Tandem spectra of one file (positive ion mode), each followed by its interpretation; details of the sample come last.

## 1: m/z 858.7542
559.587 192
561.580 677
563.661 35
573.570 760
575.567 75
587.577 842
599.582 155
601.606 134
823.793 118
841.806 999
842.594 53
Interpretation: Best ion formula, uncertain: C54H100NO6+. Observed at 69.0 min.

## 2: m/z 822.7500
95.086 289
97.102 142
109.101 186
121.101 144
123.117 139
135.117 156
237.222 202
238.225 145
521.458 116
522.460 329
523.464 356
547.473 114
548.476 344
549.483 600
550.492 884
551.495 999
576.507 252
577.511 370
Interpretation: Best ion formula, uncertain: C51H100NO6+. This scan alone may not settle the call. Observed at 69.1 min.

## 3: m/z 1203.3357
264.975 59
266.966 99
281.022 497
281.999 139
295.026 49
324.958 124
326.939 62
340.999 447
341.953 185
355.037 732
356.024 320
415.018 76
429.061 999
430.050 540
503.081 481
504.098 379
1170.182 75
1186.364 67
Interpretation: Reads as siloxane background ion. This scan alone may not settle the call. Confidence 0.93. Observed at 69.1 min.

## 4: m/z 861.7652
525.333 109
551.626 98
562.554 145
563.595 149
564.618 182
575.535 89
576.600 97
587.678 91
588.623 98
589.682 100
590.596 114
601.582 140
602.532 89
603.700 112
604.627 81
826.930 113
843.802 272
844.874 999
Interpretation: Composition C53H101N2O6+; not identified further. Another ion of the same compound would help confirm this. Observed at 69.2 min.

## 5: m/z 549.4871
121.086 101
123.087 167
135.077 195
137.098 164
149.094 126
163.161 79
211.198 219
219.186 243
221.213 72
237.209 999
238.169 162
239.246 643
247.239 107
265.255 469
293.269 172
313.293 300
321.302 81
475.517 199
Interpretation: Composition C35H65O4+; not identified further. This scan alone may not settle the call. Observed at 69.2 min.

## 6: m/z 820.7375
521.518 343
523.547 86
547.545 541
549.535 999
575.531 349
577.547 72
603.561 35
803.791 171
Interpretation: Best ion formula, uncertain: C51H98NO6+. Observed at 69.2 min.

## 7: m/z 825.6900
95.086 20 C7H11+
109.101 15 C8H13+
121.101 10 C9H13+
123.117 10 C9H15+
135.117 12 C10H15+
237.221 19 C16H29O+
521.457 50
523.473 12 C33H63O4+
543.439 53 C33H60NaO4+
545.455 10
547.472 79
549.488 134
550.489 10
569.455 89 C35H62NaO4+
571.470 137 C35H64NaO4+
575.504 50
597.485 59 C37H66NaO4+
825.695 999 C51H94NaO6+ (precursor)
Interpretation: Best ion formula, uncertain: C51H94NaO6+. Observed at 69.2 min.

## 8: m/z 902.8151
571.537 168
572.502 92
575.513 110
597.545 999 C37H73O5+
598.507 552 C35H68NO6+
619.529 409 C39H71O5+
620.462 387
621.518 400
622.496 242
623.561 210 C39H75O5+
624.600 97
625.589 94
645.536 617 C40H71NO5+•
646.515 426 C40H70O6+•
647.555 816
648.546 588
884.980 107
885.883 157
Interpretation: Best ion formula, uncertain: C57H108NO6+. Class: Glycerolipids. Confidence 0.88. Observed at 69.3 min.

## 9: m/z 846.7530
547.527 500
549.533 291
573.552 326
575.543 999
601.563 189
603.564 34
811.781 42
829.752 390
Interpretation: Best ion formula, uncertain: C53H100NO6+. Observed at 69.3 min.

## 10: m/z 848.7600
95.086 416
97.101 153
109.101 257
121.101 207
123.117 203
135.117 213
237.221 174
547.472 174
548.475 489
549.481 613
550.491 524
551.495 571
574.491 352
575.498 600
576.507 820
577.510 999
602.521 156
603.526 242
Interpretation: Best ion formula, uncertain: C53H100NO6+. What was isolated is the M+2 isotope of that ion. Observed at 69.4 min.

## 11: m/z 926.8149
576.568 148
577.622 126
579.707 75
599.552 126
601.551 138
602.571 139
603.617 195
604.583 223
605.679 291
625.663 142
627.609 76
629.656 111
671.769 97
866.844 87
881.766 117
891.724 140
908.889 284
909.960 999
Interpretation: Best ion formula, uncertain: C59H108NO6+. Observed at 69.6 min.

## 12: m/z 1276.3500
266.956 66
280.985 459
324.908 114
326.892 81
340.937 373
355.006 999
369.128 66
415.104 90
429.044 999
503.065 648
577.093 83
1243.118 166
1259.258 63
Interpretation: Reads as siloxane background ion. This scan alone may not settle the call. Confidence 0.93. Observed at 69.6 min.

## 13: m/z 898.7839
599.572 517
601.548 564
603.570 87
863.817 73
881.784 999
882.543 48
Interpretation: Composition C57H104NO6+; not identified further. This scan alone may not settle the call. Observed at 69.7 min.

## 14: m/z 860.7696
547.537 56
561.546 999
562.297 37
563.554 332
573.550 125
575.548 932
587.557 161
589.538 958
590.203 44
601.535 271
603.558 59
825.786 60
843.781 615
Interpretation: Best ion formula, uncertain: C54H102NO6+. This scan alone may not settle the call. Observed at 69.7 min.

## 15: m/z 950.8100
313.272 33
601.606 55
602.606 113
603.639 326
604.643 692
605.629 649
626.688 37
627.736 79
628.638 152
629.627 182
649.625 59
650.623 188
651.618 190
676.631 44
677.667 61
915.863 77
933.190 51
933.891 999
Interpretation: Best ion formula, uncertain: C61H106NO6+. What was isolated is the M+2 isotope of that ion. Observed at 69.8 min.

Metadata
Organism: Mus musculus
MS platform: LTQ Orbitrap Velos
Run details: method: lipidomics LC-MS/MS positive mode, LTQ Orbitrap Velos; time: 4 days; material: lung
Study: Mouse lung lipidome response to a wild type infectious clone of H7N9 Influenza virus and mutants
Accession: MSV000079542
